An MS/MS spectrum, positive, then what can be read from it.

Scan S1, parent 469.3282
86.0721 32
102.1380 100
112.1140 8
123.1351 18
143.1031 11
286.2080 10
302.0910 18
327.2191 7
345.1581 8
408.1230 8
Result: Ion formula probably C28H46NaO4+. Another ion of the same compound would help confirm this. Elutes at 299 s.

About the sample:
Organism or sample type: Homo sapiens
Acquired on: Orbitrap Eclipse
Study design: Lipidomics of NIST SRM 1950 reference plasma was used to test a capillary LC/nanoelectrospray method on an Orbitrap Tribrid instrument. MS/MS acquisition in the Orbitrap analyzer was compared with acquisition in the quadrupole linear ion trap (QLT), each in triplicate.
Method: MS/MS in quadrupole linear ion trap
Material: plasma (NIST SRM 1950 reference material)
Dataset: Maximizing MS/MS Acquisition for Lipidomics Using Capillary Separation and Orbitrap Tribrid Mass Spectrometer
Keywords: lipidomics, nanoLC, tribrid instrument
Accession: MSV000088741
